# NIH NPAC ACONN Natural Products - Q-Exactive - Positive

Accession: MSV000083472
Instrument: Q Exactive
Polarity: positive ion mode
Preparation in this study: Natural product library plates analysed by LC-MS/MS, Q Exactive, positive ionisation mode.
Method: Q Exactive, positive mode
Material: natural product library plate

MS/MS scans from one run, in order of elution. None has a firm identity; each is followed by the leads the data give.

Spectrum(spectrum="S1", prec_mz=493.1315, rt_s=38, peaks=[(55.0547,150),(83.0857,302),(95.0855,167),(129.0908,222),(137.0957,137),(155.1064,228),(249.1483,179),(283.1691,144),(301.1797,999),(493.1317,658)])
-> Tentative composition C21H26NaO12+. Another ion of the same compound would help confirm this.
Fragment ions: 493.1317 = precursor; 249.1483 = C15H21O3+; 155.1064 = C9H15O2+; 137.0957 = C9H13O+; 129.0908 = C7H13O2+; 95.0855 = C7H11+; 83.0857 = C6H11+; 55.0547 = C4H7+

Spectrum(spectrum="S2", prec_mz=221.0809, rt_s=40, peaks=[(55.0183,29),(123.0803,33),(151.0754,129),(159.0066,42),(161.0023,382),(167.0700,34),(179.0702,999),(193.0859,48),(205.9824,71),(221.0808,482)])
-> C12H13O4+; most likely C12H12O4 as [M+H]+. No structure assigned.
Fragment ions: 221.0808 = precursor; 193.0859 = C11H13O3+ loss of CO; 179.0702 = C10H11O3+ loss of C2H2O; 151.0754 = C9H11O2+ loss of C3H2O2

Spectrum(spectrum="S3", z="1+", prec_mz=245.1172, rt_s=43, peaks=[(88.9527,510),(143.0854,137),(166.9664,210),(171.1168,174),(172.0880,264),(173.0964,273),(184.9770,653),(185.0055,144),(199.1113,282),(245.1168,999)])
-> Mass differences fit CH2O2 to 199.1113, C2H2O3 to 171.1168. Low-mass fragments fit 171.1168 C13H15+, 143.0854 C11H11+. No confident formula. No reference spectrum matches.

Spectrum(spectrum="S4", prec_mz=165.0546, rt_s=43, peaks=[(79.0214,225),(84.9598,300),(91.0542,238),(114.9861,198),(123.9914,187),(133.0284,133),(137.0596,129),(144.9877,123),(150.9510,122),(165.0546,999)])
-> Composition C9H9O3+; not identified further.

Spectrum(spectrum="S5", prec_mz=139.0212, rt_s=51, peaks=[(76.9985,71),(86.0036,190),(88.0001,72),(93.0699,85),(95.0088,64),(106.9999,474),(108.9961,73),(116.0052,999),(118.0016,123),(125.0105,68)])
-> No confident formula. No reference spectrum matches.

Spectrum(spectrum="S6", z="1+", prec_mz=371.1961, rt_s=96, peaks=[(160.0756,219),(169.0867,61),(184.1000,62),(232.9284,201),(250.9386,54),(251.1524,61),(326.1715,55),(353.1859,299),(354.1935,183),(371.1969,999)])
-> Tentative composition C21H27N2O4+.
Fragment ions: 371.1969 = precursor; 354.1935 = C21H26N2O3+•; 353.1859 = C21H25N2O3+ loss of H2O; 251.1524 = C14H21NO3+•; 184.1000 = C12H12N2+•; 169.0867 = C9H13O3+; 160.0756 = C10H10NO+

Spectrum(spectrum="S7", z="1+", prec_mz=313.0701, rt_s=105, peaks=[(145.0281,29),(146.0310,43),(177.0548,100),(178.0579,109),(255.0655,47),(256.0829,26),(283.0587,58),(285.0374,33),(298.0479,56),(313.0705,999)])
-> Tentative composition C17H13O6+. This scan alone may not settle the call.

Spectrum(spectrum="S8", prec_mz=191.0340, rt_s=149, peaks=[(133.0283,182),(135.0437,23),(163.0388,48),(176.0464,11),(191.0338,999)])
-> C10H7O4+; most likely C10H6O4 as [M+H]+. No structure assigned.
Structure candidates for C10H6O4 [M+H]+, most likely first: 0.30 5-[(Z)-(5-oxofuran-2-ylidene)methyl]furan-2-carbaldehyde, O=Cc1ccc(C=C2C=CC(=O)O2)o1; 0.24 Ayapin, O=c1ccc2cc3c(cc2o1)OCO3; 0.06 cyclobuta[g][1,3]benzodioxole-6-carboxylic acid, O=C(O)C1=Cc2c1ccc1c2OCO1; 0.03 5-(oxiran-2-yl)-2-benzofuran-1,3-dione, O=C1OC(=O)c2cc(C3CO3)ccc21; 0.37 none of these
Fragment ions: 191.0338 = precursor; 163.0388 = C9H7O3+ loss of CO; 135.0437 = C8H7O2+ loss of C2O2; 133.0283 = C8H5O2+ loss of C2H2O2

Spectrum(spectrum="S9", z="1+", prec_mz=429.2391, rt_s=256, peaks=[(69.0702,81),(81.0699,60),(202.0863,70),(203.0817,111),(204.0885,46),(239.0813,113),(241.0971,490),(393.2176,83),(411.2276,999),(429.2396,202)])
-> Mass differences fit H2O to 411.2276. Ranked ion formulas (unconfirmed): C24H33N2O5+ (77% of fragment height). Top candidate: [M+H]+ of C24H32N2O5. If C24H33N2O5+: peaks explained: 411.2276 C24H31N2O4+, 393.2176 C24H29N2O3+, 241.0971 C14H13N2O2+, 239.0813 C14H11N2O2+, 203.0817 C11H11N2O2+, 202.0863 C12H12NO2+, 81.0699 C6H9+, 69.0702 C5H9+. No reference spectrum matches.

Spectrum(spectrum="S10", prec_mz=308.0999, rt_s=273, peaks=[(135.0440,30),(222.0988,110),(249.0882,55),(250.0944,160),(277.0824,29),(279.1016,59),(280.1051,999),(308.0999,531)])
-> Tentative composition C19H15O4+. The selected precursor is its M+1 isotope peak.

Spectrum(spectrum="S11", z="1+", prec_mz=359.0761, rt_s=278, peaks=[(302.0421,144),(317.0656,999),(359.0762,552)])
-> Composition C18H15O8+; not identified further.
Structure candidates for C18H14O8 [M+H]+, most likely first: 0.06 COc1c(O)cc2oc(-c3ccc(O)cc3)c(OC(C)=O)c(=O)c2c1O; 0.04 COc1c(OC(C)=O)cc(O)c2c(=O)c(-c3ccc(O)c(O)c3)coc12; 0.03 Pollenitin 8-acetate, COc1cc(O)c2c(=O)c(O)c(-c3ccc(O)cc3)oc2c1OC(C)=O; 0.87 none of these
Fragment ions: 359.0762 = precursor; 317.0656 = C16H13O7+ loss of C2H2O; 302.0421 = C15H10O7+•

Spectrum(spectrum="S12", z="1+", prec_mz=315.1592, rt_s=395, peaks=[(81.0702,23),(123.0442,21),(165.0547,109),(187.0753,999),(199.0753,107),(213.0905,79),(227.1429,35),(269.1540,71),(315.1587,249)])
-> Tentatively CC(=O)c1ccc2c(c1)C(=O)CC1C(C)(C(=O)O)CCCC21C (C19H22O4, [M+H]+). Likely class: Prenol lipids.
Structure candidates for C19H22O4 [M+H]+, most likely first: 0.58 CC(=O)c1ccc2c(c1)C(=O)CC1C(C)(C(=O)O)CCCC21C; 0.42 none of these
Fragment ions: 315.1587 = precursor; 269.1540 = C18H21O2+ loss of CH2O2; 213.0905 = C14H13O2+; 199.0753 = C13H11O2+; 187.0753 = C12H11O2+; 165.0547 = C9H9O3+

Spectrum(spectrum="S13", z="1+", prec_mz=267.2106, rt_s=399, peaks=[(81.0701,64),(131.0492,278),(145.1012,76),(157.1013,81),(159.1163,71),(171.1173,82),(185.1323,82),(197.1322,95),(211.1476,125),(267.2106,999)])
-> Composition C20H27+; not identified further.
Fragment ions: 267.2106 = precursor; 211.1476 = C16H19+ loss of C4H8; 197.1322 = C15H17+ loss of C5H10; 185.1323 = C14H17+ loss of C6H10; 171.1173 = C13H15+ loss of C7H12; 159.1163 = C12H15+; 157.1013 = C12H13+; 145.1012 = C11H13+; 81.0701 = C6H9+

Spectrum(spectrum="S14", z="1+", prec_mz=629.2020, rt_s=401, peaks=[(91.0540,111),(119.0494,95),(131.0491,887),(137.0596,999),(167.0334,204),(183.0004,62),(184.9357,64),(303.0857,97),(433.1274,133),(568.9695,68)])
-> Tentative composition C35H33O11+.
Fragment ions: 433.1274 = C25H21O7+; 303.0857 = C16H15O6+; 167.0334 = C8H7O4+; 137.0596 = C8H9O2+; 131.0491 = C9H7O+; 119.0494 = C8H7O+; 91.0540 = C7H7+

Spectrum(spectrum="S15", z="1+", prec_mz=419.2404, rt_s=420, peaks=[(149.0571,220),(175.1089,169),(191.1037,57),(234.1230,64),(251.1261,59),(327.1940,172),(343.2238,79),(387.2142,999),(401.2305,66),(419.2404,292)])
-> C22H36NaO6+; most likely C22H36O6 as [M+Na]+. No structure assigned.
Fragment ions: 419.2404 = precursor; 401.2305 = C22H34NaO5+ loss of H2O; 387.2142 = C21H32NaO5+ loss of CH4O; 343.2238 = C20H32NaO3+ loss of C2H4O3; 327.1940 = C19H28NaO3+ loss of C3H8O3; 251.1261 = C12H20NaO4+; 191.1037 = C10H16NaO2+; 175.1089 = C10H16NaO+; 149.0571 = C7H10NaO2+

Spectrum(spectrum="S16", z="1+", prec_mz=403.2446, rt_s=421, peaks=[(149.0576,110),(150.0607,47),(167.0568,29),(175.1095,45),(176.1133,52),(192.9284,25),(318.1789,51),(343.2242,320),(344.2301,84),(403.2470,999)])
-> Mass differences fit C2H4O2 to 343.2242. Low-mass fragments fit 167.0568 C6H7N4O2+. No confident formula. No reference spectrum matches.

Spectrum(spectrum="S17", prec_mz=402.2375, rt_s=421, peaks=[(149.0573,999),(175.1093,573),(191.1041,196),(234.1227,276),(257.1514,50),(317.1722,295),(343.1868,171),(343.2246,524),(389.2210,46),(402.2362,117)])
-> Ranked ion formulas (unconfirmed): C18H38NNaO5P+ (80% of fragment height). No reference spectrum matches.

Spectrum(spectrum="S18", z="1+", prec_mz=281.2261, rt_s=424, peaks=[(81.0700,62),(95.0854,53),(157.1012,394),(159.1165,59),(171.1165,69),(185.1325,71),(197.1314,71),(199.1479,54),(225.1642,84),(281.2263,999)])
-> Tentative composition C21H29+.
Structure candidates for C21H32O2 [M+H-2H2O]+, most likely first: 0.25 CCC1CCC2C3=CC=C4CC(O)CC(O)C4(C)C3CCC12C; 0.12 pregnenolone, CC(=O)C1CCC2C3CC=C4CC(O)CCC4(C)C3CCC12C; 0.04 C=CC1CCC2C3CC=C4C(O)C(O)CCC4(C)C3CCC12C (in silico); 0.59 none of these
Fragment ions: 281.2263 = precursor; 225.1642 = C17H21+ loss of C4H8; 199.1479 = C15H19+ loss of C6H10; 185.1325 = C14H17+ loss of C7H12; 171.1165 = C13H15+; 159.1165 = C12H15+; 157.1012 = C12H13+; 95.0854 = C7H11+; 81.0700 = C6H9+

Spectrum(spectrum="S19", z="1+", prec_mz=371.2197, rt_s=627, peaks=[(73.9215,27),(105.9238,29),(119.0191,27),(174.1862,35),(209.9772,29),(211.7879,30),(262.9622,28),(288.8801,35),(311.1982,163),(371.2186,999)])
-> Tentative composition C21H32NaO4+. This scan alone may not settle the call.

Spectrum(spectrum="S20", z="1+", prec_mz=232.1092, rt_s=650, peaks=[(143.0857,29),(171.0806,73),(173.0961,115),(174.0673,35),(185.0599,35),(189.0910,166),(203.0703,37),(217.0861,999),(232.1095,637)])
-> Reads as calcium adduct ion (CaC8H20N2O3+).

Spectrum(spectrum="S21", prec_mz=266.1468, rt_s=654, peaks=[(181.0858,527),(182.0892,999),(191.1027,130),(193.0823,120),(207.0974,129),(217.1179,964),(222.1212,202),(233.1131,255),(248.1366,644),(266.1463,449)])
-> Composition C15H21O4+; not identified further. The selected precursor is its M+1 isotope peak.

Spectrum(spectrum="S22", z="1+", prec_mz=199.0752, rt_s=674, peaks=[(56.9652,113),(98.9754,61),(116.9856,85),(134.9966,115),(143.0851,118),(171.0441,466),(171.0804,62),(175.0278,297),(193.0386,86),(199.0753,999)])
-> Tentative composition C13H11O2+.

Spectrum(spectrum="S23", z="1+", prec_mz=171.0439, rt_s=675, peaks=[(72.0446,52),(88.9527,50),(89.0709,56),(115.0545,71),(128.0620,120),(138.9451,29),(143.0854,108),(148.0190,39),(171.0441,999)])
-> Tentative composition C11H7O2+. May be an in-source fragment.

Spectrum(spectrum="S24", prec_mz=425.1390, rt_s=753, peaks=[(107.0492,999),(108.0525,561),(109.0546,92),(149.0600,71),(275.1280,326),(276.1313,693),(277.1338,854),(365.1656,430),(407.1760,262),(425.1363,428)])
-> Low-mass fragments fit 107.0492 C7H7O+. No confident formula. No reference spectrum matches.

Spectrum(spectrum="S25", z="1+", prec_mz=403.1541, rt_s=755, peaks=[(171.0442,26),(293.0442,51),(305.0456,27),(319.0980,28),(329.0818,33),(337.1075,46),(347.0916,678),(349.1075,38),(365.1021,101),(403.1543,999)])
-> Tentative composition C25H23O5+.
Structure candidates for C25H22O5 [M+H]+, most likely first: 0.10 Inophyllum C, CC1Oc2c3c(c4c(-c5ccccc5)cc(=O)oc4c2C(=O)C1C)OC(C)(C)C=C3; 0.90 none of these
Fragment ions: 403.1543 = precursor; 349.1075 = C21H17O5+ loss of C4H6; 347.0916 = C21H15O5+ loss of C4H8; 337.1075 = C20H17O5+ loss of C5H6; 329.0818 = C21H13O4+ loss of C4H10O; 293.0442 = C17H9O5+

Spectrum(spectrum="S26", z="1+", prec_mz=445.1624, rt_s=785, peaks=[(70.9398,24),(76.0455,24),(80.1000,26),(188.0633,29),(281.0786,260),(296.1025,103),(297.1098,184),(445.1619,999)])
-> [M+Na]+ of C25H26O6; a weak lead is CC1Oc2c(c(O)c3c(c2C(CC(=O)O)c2ccccc2)OC(C)(C)C=C3)C(=O)C1C or something close to it.
Fragment ions: 445.1619 = precursor; 297.1098 = C16H18NaO4+; 296.1025 = C16H17NaO4+•; 281.0786 = C15H14NaO4+

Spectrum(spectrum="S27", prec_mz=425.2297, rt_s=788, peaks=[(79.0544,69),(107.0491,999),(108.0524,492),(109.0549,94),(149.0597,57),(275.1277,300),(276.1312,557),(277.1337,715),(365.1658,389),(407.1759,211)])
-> Low-mass fragments fit 107.0491 C7H7O+, 79.0544 C6H7+. No confident formula. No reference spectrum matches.

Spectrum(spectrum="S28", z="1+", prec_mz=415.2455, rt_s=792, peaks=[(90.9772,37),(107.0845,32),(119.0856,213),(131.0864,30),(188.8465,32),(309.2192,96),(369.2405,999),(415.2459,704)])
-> Tentative composition C23H36NaO5+.
Fragment ions: 415.2459 = precursor; 369.2405 = C22H34NaO3+ loss of CH2O2; 309.2192 = C20H30NaO+; 119.0856 = C9H11+

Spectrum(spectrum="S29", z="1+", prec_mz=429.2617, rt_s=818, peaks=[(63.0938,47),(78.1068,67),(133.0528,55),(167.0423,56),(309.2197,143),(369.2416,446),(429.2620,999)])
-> C24H38NaO5+; most likely C24H38O5 as [M+Na]+. No structure assigned. This scan alone may not settle the call.
Fragment ions: 429.2620 = precursor; 369.2416 = C24H33O3+ loss of H5NaO2; 309.2197 = C20H30NaO+
